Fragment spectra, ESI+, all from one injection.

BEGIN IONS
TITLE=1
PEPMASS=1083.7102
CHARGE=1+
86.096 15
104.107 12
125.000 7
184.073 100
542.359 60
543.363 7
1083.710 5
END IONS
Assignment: Possibly a dimer of the ion at 542.359. Fragments with one fitting formula: 104.107 C5H14NO+, 86.096 C5H12N+. No formula scored well. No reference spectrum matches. Elutes at 380 s.

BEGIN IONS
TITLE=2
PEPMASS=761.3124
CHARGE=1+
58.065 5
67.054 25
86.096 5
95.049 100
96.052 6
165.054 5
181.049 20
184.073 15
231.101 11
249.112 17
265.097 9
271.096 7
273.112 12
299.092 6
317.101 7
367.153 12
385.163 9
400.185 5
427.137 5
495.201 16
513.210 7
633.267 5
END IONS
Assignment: Fragments with one fitting formula: 95.049 C6H7O+, 67.054 C5H7+, 58.065 C3H8N+. No formula scored well. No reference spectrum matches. Elutes at 380 s.

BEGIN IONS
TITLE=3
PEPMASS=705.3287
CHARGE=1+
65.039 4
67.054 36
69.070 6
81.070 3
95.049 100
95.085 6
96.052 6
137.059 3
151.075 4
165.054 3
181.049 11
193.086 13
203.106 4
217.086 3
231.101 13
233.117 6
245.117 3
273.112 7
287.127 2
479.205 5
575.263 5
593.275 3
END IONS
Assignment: Fragments with one fitting formula: 95.085 C7H11+, 95.049 C6H7O+, 69.070 C5H9+, 67.054 C5H7+. No formula scored well. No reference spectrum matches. Elutes at 381 s.

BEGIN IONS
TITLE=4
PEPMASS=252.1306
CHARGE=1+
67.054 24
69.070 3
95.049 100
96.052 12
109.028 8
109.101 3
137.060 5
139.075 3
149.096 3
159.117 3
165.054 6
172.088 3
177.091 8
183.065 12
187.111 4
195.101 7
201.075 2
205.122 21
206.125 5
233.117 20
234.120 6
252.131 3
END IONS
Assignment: Fragments with one fitting formula: 95.049 C6H7O+, 67.054 C5H7+. No formula scored well. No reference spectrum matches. Elutes at 381 s.

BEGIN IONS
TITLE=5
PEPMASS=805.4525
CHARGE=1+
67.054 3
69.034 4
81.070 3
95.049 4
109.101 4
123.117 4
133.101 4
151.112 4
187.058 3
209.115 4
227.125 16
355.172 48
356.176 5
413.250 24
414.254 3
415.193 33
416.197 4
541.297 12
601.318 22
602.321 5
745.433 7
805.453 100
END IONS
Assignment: Losses from the precursor: C2H4O2 to 745.433. Fragments with one fitting formula: 151.112 C10H15O+, 123.117 C9H15+, 109.101 C8H13+, 95.049 C6H7O+, 69.034 C4H5O+. No formula scored well. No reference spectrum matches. Elutes at 382 s.

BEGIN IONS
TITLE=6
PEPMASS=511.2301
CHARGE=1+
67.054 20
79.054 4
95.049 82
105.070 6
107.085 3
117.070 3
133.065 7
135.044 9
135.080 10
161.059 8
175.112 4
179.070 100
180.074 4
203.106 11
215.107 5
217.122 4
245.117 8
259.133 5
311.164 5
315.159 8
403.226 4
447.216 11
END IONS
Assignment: Ion formula probably C27H36NaO8+. A better scan would help confirm this. Estimated probability 0.67. Elutes at 385 s.

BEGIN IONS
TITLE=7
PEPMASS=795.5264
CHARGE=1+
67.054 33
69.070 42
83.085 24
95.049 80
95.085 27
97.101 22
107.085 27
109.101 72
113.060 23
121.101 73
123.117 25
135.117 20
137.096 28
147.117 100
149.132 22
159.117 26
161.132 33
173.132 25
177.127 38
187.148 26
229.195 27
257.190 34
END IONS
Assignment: Fragments with one fitting formula: 147.117 C11H15+, 121.101 C9H13+, 109.101 C8H13+, 95.049 C6H7O+, 69.070 C5H9+. No formula scored well. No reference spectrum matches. Elutes at 385 s.

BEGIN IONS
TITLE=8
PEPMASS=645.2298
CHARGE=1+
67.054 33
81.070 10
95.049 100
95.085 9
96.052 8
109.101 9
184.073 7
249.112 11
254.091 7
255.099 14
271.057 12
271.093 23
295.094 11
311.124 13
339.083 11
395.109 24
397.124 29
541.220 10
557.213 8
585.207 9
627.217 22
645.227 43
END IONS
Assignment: Fragments with one fitting formula: 109.101 C8H13+, 95.085 C7H11+, 95.049 C6H7O+, 81.070 C6H9+, 67.054 C5H7+. Tentative formulas, best first: C34H38NaO11+, score 0.78. The first would be C34H38O11 as [M+Na]+. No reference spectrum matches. Elutes at 386 s.

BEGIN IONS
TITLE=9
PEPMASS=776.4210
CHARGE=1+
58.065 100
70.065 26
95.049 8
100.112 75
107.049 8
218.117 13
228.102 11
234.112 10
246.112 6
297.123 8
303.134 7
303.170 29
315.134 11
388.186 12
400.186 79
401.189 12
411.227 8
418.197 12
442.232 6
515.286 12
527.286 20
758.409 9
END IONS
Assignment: C42H58N5O9+; most likely C42H57N5O9 as [M+H]+. No structure assigned. Class: Peptidomimetics. Estimated probability 0.81. Elutes at 386 s.

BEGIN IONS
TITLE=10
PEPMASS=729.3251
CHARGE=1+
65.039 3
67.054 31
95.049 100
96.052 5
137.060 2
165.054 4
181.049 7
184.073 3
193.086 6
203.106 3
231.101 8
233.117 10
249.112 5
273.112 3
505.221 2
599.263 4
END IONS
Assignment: Ion formula probably C42H49O11+. Another ion of the same compound would help confirm this. Estimated probability 0.64. Elutes at 386 s.

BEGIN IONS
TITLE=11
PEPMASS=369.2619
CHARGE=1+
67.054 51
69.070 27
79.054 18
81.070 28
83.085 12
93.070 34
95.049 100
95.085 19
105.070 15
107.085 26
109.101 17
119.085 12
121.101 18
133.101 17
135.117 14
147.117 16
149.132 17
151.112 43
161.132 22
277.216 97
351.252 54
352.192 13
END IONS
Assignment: Losses from the precursor: H2O to 351.252. A weak lead: MG 18:3;O, C21H36O5, [M+H]+. Estimated probability 0.70. Elutes at 387 s.

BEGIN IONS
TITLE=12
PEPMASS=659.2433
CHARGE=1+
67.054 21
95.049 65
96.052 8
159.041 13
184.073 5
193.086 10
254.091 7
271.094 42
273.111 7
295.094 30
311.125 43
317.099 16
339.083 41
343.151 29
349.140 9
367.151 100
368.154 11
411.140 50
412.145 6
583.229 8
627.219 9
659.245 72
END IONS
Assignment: Fragments with one fitting formula: 95.049 C6H7O+, 67.054 C5H7+. No formula scored well. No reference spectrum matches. Elutes at 387 s.

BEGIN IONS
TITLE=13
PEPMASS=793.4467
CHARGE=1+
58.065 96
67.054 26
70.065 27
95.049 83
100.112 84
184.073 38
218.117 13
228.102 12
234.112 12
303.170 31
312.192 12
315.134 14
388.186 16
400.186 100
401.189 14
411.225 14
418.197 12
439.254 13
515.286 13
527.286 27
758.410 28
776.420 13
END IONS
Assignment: Losses from the precursor: NH3 to 776.420, H2O + NH3 to 758.410. Fragments with one fitting formula: 100.112 C6H14N+, 95.049 C6H7O+, 70.065 C4H8N+, 67.054 C5H7+, 58.065 C3H8N+. Commonly read as 70.065 (proline immonium), though other structures fit. No formula scored well. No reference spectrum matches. Elutes at 388 s.

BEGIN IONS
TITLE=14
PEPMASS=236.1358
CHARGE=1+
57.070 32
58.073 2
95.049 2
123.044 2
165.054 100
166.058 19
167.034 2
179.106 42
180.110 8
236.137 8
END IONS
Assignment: Ion formula probably C14H19O3+. What was isolated is the M+1 isotope of that ion. Estimated probability 0.90. Elutes at 388 s.

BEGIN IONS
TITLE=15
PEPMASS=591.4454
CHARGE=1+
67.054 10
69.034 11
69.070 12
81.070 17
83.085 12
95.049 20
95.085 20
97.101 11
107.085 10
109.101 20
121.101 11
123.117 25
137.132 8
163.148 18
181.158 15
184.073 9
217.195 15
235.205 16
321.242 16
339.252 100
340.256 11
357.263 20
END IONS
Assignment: Fragments with one fitting formula: 163.148 C12H19+, 123.117 C9H15+, 109.101 C8H13+, 95.085 C7H11+, 95.049 C6H7O+. No formula scored well. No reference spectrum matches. Elutes at 388 s.

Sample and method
Study organism: Alternaria
Instrument: Q Exactive
Study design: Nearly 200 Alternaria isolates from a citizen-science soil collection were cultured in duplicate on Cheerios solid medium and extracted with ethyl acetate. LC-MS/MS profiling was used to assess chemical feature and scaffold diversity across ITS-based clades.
Extract: ethyl acetate
Material: fungal culture extract
Method: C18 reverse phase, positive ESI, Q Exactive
Time: 3 weeks
Project: Chemical and Genetic Fungal Diversity
Keywords: LCMS, ALTERNARIA
